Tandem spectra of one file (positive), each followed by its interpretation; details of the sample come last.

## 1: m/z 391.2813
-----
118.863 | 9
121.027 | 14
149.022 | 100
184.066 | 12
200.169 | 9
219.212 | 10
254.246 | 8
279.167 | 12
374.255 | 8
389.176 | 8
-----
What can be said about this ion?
C24H39O4+; most likely C24H38O4 as [M+H]+. No structure assigned. Some main peaks are unassigned, so the spectrum may be mixed. It comes off at 9.2 min.

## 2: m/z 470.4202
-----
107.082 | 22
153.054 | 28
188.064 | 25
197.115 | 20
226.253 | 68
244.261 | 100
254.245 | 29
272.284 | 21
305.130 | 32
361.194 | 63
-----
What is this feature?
Best ion formula, uncertain: C28H56NO4+. This scan alone may not settle the call. It comes off at 9.2 min.

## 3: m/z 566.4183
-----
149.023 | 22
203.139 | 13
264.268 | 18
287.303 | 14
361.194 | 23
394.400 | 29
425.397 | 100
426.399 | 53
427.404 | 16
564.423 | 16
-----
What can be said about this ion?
A weak lead: PE O-24:0, C29H60NO7P, [M+H]+. This scan alone may not settle the call. Estimated probability 0.58. It comes off at 9.3 min.
Annotated peaks: 149.023 C8H5O3+; 264.268 C18H34N+; 394.400 C26H52NO+; 425.397 C27H53O3+

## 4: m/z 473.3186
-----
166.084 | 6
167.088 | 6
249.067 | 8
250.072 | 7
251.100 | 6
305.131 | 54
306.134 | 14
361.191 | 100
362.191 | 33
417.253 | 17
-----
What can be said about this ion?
C29H46O3P+; most likely C29H45O3P as [M+H]+. No structure assigned. Class: Benzene and substituted derivatives. Estimated probability 0.89. It comes off at 9.3 min.
Chance of each structure for C29H45O3P [M+H]+: CC(C)(C)c1ccc(OP(C)(=O)Oc2ccc(C(C)(C)C)cc2C(C)(C)C)c(C(C)(C)C)c1, p=0.25; bis(2,4-ditert-butylphenyl) methyl phosphite, COP(Oc1ccc(C(C)(C)C)cc1C(C)(C)C)Oc1ccc(C(C)(C)C)cc1C(C)(C)C, p=0.14; Cc1cc(C(C)(C)C)c(OP(O)Oc2ccc(C(C)(C)C)cc2C(C)(C)C)c(C(C)(C)C)c1, p=0.11; other, p=0.50
Annotated peaks: 249.067 C13H14O3P+; 305.131 C17H22O3P+; 361.191 C21H30O3P+; 417.253 C25H38O3P+ (loss of C4H8)

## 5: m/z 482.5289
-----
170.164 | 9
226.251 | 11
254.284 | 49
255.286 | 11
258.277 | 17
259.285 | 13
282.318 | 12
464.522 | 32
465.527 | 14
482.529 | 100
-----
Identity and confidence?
Best ion formula, uncertain: C32H68NO+. This scan alone may not settle the call. It comes off at 9.4 min.

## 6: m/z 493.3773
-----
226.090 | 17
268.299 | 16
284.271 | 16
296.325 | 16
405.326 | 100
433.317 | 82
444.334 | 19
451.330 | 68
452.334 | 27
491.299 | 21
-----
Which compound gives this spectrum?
Neutral losses: C3H6 to 451.330. Formula candidates: C32H49N2O2+ (score 0.12, explains 41%). It comes off at 9.6 min.

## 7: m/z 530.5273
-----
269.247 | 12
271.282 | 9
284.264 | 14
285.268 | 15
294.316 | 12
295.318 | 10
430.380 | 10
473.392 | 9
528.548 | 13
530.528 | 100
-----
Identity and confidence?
Best ion formula, uncertain: C36H68NO+. This scan alone may not settle the call. It comes off at 9.8 min.

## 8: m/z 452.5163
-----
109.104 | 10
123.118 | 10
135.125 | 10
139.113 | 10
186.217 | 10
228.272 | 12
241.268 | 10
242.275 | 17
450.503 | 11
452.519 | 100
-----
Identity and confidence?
Best ion formula, uncertain: C31H66N+. It comes off at 10.1 min.

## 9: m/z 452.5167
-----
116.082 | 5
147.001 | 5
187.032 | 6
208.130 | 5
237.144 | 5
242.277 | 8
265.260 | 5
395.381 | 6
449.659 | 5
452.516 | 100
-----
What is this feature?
Best ion formula, uncertain: C31H66N+. This scan alone may not settle the call. It comes off at 10.2 min.

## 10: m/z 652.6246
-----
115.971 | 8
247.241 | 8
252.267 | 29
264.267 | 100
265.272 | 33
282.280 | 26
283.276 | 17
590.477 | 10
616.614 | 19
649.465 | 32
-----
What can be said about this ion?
Likely the lipid Cer 41:1;O3 (C41H81NO4, [M+H]+). This scan alone may not settle the call. Estimated probability 0.70. It comes off at 10.4 min.
Annotated peaks: 247.241 C18H31+; 252.267 C17H34N+; 264.267 C18H34N+; 282.280 C18H36NO+

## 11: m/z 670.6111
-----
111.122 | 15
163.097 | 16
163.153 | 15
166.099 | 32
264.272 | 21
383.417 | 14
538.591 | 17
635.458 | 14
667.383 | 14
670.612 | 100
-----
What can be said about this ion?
Best ion formula, uncertain: C42H81NNaO3+. This ion alone may not settle the call. Some main peaks are unassigned, so the spectrum may be mixed. It comes off at 10.4 min.

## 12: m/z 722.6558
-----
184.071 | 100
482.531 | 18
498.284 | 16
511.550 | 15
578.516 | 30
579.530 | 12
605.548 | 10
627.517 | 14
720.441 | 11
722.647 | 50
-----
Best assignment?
Not annotated. It comes off at 10.5 min.

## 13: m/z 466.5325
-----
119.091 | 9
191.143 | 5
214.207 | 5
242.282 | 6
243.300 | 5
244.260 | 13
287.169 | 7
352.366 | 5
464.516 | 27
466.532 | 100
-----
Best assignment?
Best ion formula, uncertain: C32H68N+. It comes off at 10.5 min.

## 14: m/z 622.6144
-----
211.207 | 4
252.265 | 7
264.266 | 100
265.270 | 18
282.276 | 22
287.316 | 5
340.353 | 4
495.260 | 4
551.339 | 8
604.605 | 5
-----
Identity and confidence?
C40H80NO3+; most likely C40H79NO3 as [M+H]+. No structure assigned. Class: Sphingolipids. This scan alone may not settle the call. Estimated probability 0.87. It comes off at 10.7 min.
Annotated peaks: 264.266 C18H34N+; 282.276 C18H36NO+

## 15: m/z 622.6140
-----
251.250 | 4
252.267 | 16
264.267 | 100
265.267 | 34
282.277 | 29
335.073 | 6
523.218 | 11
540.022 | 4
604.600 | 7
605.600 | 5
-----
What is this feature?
A weak lead: Cer 40:1;O2, C40H79NO3, [M+H]+. Estimated probability 0.58. It comes off at 10.7 min.
Annotated peaks: 252.267 C17H34N+; 264.267 C18H34N+; 282.277 C18H36NO+; 604.600 C40H78NO2+ (loss of H2O)

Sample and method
Species: Homo sapiens
Mass spectrometer: maXis
Clinical group: cystic fibrosis
Material: cystic fibrosis sputum
Dose: pH 5
Treatment: culture in medium at set pH
Title: WinCF pH Experiment Dec 2015
Tags: Cystic Fibrosis
